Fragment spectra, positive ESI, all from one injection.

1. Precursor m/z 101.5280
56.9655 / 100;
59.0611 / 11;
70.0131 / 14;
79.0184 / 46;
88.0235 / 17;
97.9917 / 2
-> Formula: undetermined. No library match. tR 7.1 min.

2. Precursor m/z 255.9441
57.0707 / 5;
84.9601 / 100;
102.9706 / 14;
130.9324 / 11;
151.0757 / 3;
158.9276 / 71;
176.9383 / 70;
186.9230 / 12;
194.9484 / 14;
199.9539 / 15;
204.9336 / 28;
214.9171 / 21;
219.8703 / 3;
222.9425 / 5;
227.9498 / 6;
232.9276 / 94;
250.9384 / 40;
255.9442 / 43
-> Reads as inorganic or metal-containing ion. Estimated probability 0.80. tR 7.1 min.

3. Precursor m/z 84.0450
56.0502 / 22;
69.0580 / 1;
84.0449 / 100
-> C4H6NO+; most likely C4H5NO as [M+H]+. No structure assigned. Estimated probability 0.80. tR 7.1 min.
Peak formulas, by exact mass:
- 84.0449 C4H6NO+ (precursor)
- 56.0502 C3H6N+ (CO lost)

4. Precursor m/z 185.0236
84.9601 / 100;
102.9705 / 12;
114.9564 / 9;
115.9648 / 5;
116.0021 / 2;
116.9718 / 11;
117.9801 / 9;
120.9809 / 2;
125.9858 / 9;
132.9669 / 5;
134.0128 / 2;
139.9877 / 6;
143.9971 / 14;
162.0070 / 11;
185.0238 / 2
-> Likely calcium adduct ion: CaC5H9N2O3+. Estimated probability 0.93. tR 7.2 min.

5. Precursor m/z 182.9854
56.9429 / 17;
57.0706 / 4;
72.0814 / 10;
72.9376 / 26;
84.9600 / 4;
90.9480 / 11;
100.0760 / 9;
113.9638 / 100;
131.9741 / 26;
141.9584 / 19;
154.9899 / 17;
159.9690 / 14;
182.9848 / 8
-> Reads as inorganic or metal-containing ion. Estimated probability 0.80. tR 7.2 min.

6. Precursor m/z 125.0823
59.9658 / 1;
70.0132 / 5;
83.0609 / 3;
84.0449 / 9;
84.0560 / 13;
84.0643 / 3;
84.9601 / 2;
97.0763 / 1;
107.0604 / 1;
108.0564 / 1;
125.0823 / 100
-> Fragments with one fitting formula: 97.0763 C5H9N2+, 84.0449 C4H6NO+, 83.0609 C4H7N2+. Commonly read as 84.0449 (glutamate or glutamine fragment), though other structures fit. Formula: undetermined. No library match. tR 7.3 min.

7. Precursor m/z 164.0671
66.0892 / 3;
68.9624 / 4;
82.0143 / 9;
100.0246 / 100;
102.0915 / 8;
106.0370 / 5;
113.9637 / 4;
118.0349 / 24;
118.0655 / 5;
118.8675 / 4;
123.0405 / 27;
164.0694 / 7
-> Likely magnesium adduct ion: MgC6H10N3O+. Estimated probability 0.56. tR 7.3 min.

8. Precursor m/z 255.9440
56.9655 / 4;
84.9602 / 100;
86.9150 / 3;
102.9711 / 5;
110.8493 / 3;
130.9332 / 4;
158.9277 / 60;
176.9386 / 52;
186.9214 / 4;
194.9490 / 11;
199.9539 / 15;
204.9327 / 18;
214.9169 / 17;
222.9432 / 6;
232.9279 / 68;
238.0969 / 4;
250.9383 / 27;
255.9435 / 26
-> Reads as inorganic or metal-containing ion. Estimated probability 0.80. tR 7.3 min.

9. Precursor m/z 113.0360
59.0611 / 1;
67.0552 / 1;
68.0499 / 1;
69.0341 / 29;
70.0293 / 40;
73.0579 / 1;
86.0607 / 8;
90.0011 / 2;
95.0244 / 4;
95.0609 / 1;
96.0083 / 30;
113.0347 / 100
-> [M+H]+ of C4H4N2O2; best candidate, uncertain: Uracil, O=c1cc[nH]c(=O)[nH]1. Estimated probability 0.52. tR 7.3 min.
Peak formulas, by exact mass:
- 113.0347 C4H5N2O2+ (precursor)
- 96.0083 C4H2NO2+ (NH3 lost)
- 95.0244 C4H3N2O+ (H2O lost)
- 70.0293 C3H4NO+ (HNCO lost)
Chance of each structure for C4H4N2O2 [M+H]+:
- Uracil, O=c1cc[nH]c(=O)[nH]1 52%
- none of these 48%

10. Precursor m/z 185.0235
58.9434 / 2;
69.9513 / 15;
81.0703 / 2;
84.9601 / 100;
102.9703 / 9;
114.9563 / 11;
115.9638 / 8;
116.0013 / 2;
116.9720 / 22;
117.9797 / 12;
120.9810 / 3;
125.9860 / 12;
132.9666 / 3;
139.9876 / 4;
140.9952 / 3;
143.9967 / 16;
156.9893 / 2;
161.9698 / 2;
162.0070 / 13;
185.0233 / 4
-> Reads as inorganic or metal-containing ion. Estimated probability 0.80. tR 7.4 min.

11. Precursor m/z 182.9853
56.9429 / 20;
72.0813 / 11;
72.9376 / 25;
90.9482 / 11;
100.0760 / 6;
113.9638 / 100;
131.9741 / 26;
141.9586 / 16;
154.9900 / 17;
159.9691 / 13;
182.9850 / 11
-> Reads as inorganic or metal-containing ion. Estimated probability 0.80. tR 7.4 min.

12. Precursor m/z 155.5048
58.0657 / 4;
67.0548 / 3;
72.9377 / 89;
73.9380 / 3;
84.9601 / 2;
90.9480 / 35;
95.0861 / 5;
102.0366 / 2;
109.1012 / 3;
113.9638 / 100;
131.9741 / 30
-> Reads as inorganic or metal-containing ion. Estimated probability 0.80. tR 7.4 min.

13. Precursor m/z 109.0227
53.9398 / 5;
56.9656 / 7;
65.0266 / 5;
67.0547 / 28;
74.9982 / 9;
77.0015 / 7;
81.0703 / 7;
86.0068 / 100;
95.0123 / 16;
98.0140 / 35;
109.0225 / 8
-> Formula: undetermined. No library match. tR 7.4 min.

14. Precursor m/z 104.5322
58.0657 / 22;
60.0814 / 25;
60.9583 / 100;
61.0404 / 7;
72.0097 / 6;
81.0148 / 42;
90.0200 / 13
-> Formula: undetermined. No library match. tR 7.4 min.

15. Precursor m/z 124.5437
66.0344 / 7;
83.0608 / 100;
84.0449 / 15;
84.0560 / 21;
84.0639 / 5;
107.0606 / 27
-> Formula: undetermined. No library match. tR 7.4 min.

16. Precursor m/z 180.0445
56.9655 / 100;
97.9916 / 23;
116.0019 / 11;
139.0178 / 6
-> Likely calcium adduct ion: CaC6H10N3O+. Estimated probability 0.90. tR 7.5 min.

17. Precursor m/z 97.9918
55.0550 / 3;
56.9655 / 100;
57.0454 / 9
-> Reads as inorganic or metal-containing ion. A better scan would help confirm this. Estimated probability 0.77. tR 7.5 min.

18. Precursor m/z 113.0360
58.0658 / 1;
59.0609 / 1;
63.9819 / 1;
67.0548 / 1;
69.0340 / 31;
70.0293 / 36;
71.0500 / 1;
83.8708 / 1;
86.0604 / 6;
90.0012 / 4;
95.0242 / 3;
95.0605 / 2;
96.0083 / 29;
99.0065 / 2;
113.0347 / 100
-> [M+H]+ of C4H4N2O2; best candidate, uncertain: Uracil, O=c1cc[nH]c(=O)[nH]1. Estimated probability 0.52. tR 7.5 min.
Peak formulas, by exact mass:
- 113.0347 C4H5N2O2+ (precursor)
- 96.0083 C4H2NO2+ (NH3 lost)
- 95.0242 C4H3N2O+ (H2O lost)
- 70.0293 C3H4NO+ (HNCO lost)
Chance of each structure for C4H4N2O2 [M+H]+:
- Uracil, O=c1cc[nH]c(=O)[nH]1 52%
- none of these 48%

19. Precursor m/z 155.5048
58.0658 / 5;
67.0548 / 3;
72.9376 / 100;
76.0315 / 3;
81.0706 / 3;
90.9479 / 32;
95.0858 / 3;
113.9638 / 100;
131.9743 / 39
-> Reads as inorganic or metal-containing ion. Estimated probability 0.80. tR 7.6 min.

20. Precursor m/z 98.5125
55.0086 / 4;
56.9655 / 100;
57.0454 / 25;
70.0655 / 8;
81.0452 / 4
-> Formula: undetermined. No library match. tR 7.7 min.

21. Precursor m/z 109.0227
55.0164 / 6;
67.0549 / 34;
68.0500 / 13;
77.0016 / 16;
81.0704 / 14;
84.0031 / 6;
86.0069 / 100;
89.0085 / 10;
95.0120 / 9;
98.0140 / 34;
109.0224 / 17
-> Formula: undetermined. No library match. tR 7.7 min.

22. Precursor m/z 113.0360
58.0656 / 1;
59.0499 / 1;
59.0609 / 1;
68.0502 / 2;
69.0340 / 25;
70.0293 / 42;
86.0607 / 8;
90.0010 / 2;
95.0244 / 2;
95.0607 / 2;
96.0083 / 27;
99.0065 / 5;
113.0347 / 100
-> [M+H]+ of C4H4N2O2; best candidate, uncertain: Uracil, O=c1cc[nH]c(=O)[nH]1. Estimated probability 0.52. tR 7.7 min.
Peak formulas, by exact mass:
- 113.0347 C4H5N2O2+ (precursor)
- 96.0083 C4H2NO2+ (NH3 lost)
- 95.0244 C4H3N2O+ (H2O lost)
- 70.0293 C3H4NO+ (HNCO lost)
Chance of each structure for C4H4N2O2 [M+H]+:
- Uracil, O=c1cc[nH]c(=O)[nH]1 52%
- none of these 48%

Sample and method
MS platform: Q Exactive Plus
Sample: setting: city: Mustang; state: OK; extract: methanol/dichloromethane/ethyl acetate/acetonitrile 1:1:1:1; material: backyard soil; method: C18 reverse phase, positive mode, Q Exactive Plus
Title: Universtiy of Oklahoma USA soils 2019
